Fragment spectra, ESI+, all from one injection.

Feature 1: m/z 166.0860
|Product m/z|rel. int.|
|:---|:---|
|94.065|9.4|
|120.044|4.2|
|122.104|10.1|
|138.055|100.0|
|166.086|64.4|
Tentatively benzocaine, CCOC(=O)c1ccc(N)cc1 (C9H11NO2, [M+H]+). Eluted at 2.9 min.
Peak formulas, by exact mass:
- 166.086 = C9H12NO2+ precursor
- 138.055 = C7H8NO2+
- 120.044 = C7H6NO+
- 94.065 = C6H8N+
Chance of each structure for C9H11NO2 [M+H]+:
- benzocaine, CCOC(=O)c1ccc(N)cc1: 66%
- Ethyl 3-aminobenzoate, CCOC(=O)c1cccc(N)c1: 10%
- other: 24%

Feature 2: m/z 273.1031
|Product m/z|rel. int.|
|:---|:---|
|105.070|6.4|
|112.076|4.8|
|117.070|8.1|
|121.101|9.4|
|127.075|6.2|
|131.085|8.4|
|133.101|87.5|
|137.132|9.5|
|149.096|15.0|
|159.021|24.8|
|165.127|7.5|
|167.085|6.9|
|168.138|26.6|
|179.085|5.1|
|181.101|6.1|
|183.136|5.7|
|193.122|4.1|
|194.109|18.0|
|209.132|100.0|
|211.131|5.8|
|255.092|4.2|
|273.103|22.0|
Fragments with one fitting formula: 133.101 C10H13+, 131.085 C10H11+, 121.101 C9H13+, 117.070 C9H9+, 105.070 C8H9+. Formula candidates: C16H18O2P+ (77% of fragment height); C17H18ClO+ (73% of fragment height). Eluted at 3.2 min.

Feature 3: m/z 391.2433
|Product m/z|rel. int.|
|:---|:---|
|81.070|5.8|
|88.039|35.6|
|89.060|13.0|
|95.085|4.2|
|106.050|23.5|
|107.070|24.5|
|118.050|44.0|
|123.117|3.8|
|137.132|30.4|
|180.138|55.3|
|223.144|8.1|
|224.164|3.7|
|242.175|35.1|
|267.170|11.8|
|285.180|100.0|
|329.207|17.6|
Ion formula probably C18H35N2O7+. Another ion of the same compound would help confirm this. Eluted at 2.8 min.
Peak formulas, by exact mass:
- 329.207 = C16H29N2O5+
- 285.180 = C14H25N2O4+
- 242.175 = C13H24NO3+
- 180.138 = C11H18NO+
- 137.132 = C10H17+
- 118.050 = C4H8NO3+
- 107.070 = C4H11O3+
- 106.050 = C3H8NO3+
- 95.085 = C7H11+
- 89.060 = C4H9O2+
- 88.039 = C3H6NO2+
- 81.070 = C6H9+

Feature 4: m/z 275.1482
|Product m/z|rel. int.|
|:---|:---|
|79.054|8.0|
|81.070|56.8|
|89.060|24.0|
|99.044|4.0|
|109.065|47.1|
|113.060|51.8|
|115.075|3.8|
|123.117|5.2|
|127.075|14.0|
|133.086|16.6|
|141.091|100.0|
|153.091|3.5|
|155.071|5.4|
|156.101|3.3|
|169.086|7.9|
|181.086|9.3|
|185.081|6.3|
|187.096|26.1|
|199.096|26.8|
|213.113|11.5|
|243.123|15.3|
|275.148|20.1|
Ion formula probably C13H23O6+. This scan alone may not settle the call. Eluted at 3.0 min.
Peak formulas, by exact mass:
- 275.148 = C13H23O6+ precursor
- 243.123 = C12H19O5+
- 213.113 = C11H17O4+
- 199.096 = C10H15O4+
- 187.096 = C9H15O4+
- 185.081 = C9H13O4+
- 181.086 = C10H13O3+
- 169.086 = C9H13O3+
- 155.071 = C8H11O3+
- 141.091 = C8H13O2+
- 133.086 = C6H13O3+
- 127.075 = C7H11O2+
- 123.117 = C9H15+
- 113.060 = C6H9O2+
- 109.065 = C7H9O+
- 99.044 = C5H7O2+
- 89.060 = C4H9O2+
- 81.070 = C6H9+
- 79.054 = C6H7+

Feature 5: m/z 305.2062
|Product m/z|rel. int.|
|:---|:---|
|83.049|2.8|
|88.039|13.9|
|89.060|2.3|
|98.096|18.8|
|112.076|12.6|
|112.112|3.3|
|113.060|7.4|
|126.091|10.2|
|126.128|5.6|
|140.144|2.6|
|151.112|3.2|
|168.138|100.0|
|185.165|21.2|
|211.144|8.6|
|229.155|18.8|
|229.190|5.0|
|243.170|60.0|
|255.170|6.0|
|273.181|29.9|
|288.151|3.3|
Likely formula C14H28N2O5 ([M+H]+, ion C14H29N2O5+). Likely class: Carboxylic acids and derivatives. Eluted at 3.1 min.
Peak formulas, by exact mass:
- 273.181 = C13H25N2O4+
- 255.170 = C13H23N2O3+
- 243.170 = C12H23N2O3+
- 229.155 = C11H21N2O3+
- 211.144 = C11H19N2O2+
- 185.165 = C10H21N2O+
- 168.138 = C10H18NO+
- 126.128 = C8H16N+
- 126.091 = C7H12NO+
- 113.060 = C6H9O2+
- 112.076 = C6H10NO+
- 98.096 = C6H12N+
- 88.039 = C3H6NO2+

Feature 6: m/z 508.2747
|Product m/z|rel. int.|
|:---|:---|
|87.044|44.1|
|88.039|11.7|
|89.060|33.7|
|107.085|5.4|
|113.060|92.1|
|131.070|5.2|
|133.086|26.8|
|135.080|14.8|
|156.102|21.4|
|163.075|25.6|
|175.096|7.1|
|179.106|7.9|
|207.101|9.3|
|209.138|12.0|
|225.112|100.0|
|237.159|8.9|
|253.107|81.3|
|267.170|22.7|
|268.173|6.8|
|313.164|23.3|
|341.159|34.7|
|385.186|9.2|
Fragments with one fitting formula: 156.102 C8H14NO2+, 135.080 C9H11O+, 133.086 C6H13O3+, 131.070 C6H11O3+, 113.060 C6H9O2+, 107.085 C8H11+, 89.060 C4H9O2+, 88.039 C3H6NO2+, 87.044 C4H7O2+. Eluted at 3.2 min.

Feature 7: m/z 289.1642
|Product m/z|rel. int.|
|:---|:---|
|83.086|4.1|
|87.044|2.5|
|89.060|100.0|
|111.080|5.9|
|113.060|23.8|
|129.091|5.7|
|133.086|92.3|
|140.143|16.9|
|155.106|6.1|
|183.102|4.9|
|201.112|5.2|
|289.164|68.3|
Ion formula probably C14H25O6+. This scan alone may not settle the call. Eluted at 2.6 min.
Peak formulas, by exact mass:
- 289.164 = C14H25O6+ precursor
- 201.112 = C10H17O4+
- 183.102 = C10H15O3+
- 155.106 = C9H15O2+
- 133.086 = C6H13O3+
- 129.091 = C7H13O2+
- 113.060 = C6H9O2+
- 111.080 = C7H11O+
- 89.060 = C4H9O2+
- 83.086 = C6H11+

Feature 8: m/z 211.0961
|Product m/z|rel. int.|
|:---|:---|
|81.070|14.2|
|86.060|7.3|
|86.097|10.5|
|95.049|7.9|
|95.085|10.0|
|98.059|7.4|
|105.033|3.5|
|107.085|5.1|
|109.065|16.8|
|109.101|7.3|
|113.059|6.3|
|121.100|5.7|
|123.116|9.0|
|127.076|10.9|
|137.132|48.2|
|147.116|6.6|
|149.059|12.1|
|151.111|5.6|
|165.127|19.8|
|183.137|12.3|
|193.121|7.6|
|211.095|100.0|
Fragments with one fitting formula: 127.076 C7H11O2+, 109.101 C8H13+, 109.065 C7H9O+, 107.085 C8H11+, 95.085 C7H11+, 86.060 C4H8NO+, 81.070 C6H9+. Eluted at 3.2 min.

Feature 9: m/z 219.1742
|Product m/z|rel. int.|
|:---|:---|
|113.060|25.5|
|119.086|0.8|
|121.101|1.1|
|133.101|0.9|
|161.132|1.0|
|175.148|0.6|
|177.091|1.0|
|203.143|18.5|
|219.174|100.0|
The ion is C15H23O+. Eluted at 3.2 min.

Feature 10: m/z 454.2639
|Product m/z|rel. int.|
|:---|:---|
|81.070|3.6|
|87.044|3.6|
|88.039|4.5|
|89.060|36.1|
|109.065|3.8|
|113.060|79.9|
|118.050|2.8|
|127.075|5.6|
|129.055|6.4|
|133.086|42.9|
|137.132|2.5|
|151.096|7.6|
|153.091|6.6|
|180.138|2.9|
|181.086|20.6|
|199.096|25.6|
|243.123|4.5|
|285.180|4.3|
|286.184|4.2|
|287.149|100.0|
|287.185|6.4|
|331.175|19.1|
Likely formula C20H36O10 ([M+NH4]+, ion C20H40NO10+). Eluted at 2.8 min.
Peak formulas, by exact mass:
- 287.185 = C15H27O5+
- 243.123 = C12H19O5+
- 199.096 = C10H15O4+
- 181.086 = C10H13O3+
- 153.091 = C9H13O2+
- 151.096 = C6H15O4+
- 133.086 = C6H13O3+
- 129.055 = C6H9O3+
- 127.075 = C7H11O2+
- 113.060 = C6H9O2+
- 89.060 = C4H9O2+

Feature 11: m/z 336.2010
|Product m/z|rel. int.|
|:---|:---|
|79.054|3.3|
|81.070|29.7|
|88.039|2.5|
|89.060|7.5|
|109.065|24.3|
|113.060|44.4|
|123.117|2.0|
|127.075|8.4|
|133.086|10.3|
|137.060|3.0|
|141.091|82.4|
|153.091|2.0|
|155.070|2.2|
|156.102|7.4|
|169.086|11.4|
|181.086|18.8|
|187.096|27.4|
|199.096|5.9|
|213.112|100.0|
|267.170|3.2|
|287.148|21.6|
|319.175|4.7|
Ion formula probably C15H30NO7+. Eluted at 3.1 min.
Peak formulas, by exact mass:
- 319.175 = C15H27O7+
- 287.148 = C14H23O6+
- 187.096 = C9H15O4+
- 181.086 = C10H13O3+
- 169.086 = C9H13O3+
- 156.102 = C8H14NO2+
- 141.091 = C8H13O2+
- 133.086 = C6H13O3+
- 127.075 = C7H11O2+
- 113.060 = C6H9O2+
- 109.065 = C7H9O+
- 89.060 = C4H9O2+
- 81.070 = C6H9+

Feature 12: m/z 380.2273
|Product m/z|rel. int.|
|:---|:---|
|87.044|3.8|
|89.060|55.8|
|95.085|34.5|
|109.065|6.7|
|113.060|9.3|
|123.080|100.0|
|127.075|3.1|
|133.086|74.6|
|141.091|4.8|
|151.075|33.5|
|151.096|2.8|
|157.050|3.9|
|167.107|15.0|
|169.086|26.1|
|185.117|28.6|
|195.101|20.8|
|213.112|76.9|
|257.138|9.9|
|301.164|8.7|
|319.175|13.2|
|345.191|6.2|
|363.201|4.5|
Likely formula C17H30O8 ([M+NH4]+, ion C17H34NO8+). Eluted at 2.9 min.
Peak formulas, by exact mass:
- 363.201 = C17H31O8+
- 345.191 = C17H29O7+
- 319.175 = C15H27O7+
- 301.164 = C15H25O6+
- 195.101 = C11H15O3+
- 185.117 = C10H17O3+
- 169.086 = C9H13O3+
- 167.107 = C10H15O2+
- 151.075 = C9H11O2+
- 141.091 = C8H13O2+
- 133.086 = C6H13O3+
- 123.080 = C8H11O+
- 113.060 = C6H9O2+
- 109.065 = C7H9O+
- 95.085 = C7H11+
- 89.060 = C4H9O2+

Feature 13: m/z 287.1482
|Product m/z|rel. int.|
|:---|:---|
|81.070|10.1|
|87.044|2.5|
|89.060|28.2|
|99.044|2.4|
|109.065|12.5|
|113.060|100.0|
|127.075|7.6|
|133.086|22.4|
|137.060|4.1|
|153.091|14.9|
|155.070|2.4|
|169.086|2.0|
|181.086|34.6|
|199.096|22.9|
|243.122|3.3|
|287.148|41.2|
Ion formula probably C14H23O6+. This spectrum alone may not be enough to confirm it. Eluted at 3.2 min.
Peak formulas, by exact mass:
- 287.148 = C14H23O6+ precursor
- 199.096 = C10H15O4+
- 181.086 = C10H13O3+
- 153.091 = C9H13O2+
- 137.060 = C8H9O2+
- 133.086 = C6H13O3+
- 127.075 = C7H11O2+
- 113.060 = C6H9O2+
- 109.065 = C7H9O+
- 89.060 = C4H9O2+
- 81.070 = C6H9+
Chance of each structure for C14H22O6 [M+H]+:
- C=C(C)C(=O)OCCOCCOCCOC(=O)C(=C)C: 37%
- other: 63%

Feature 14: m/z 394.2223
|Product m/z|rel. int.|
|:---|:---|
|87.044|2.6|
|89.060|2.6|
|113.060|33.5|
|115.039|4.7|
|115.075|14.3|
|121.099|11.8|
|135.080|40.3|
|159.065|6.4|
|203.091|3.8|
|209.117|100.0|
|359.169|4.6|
Tentatively Bisphenol A bis(2,3-dihydroxypropyl) ether, CC(C)(c1ccc(OCC(O)CO)cc1)c1ccc(OCC(O)CO)cc1 or a related isomer (C21H28O6, [M+NH4]+). Eluted at 3.2 min.
Peak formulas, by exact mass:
- 209.117 = C12H17O3+
- 159.065 = C7H11O4+
- 135.080 = C9H11O+
- 115.075 = C6H11O2+
- 115.039 = C5H7O3+
- 113.060 = C6H9O2+
Chance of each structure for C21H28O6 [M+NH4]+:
- Bisphenol A bis(2,3-dihydroxypropyl) ether, CC(C)(c1ccc(OCC(O)CO)cc1)c1ccc(OCC(O)CO)cc1: 31%
- other: 69%

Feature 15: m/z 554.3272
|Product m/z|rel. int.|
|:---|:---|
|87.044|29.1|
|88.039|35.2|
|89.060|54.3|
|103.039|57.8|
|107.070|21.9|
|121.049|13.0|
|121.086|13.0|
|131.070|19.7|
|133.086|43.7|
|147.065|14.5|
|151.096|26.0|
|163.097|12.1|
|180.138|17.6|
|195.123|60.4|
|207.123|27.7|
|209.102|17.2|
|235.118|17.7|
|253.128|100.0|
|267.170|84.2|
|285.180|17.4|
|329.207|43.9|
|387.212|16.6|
Fragments with one fitting formula: 163.097 C7H15O4+, 151.096 C6H15O4+, 147.065 C6H11O4+, 133.086 C6H13O3+, 131.070 C6H11O3+, 121.086 C5H13O3+, 121.049 C4H9O4+, 107.070 C4H11O3+, 103.039 C4H7O3+, 89.060 C4H9O2+, 88.039 C3H6NO2+, 87.044 C4H7O2+. Eluted at 3.0 min.

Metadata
Species: Homo sapiens
Mass spectrometer: Q Exactive
Material: tooth powder
Method: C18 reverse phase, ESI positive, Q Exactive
Clinical group: no disease reported
Extract: methanol-water (1:1)
Project: phase2 1000 teeth
Repository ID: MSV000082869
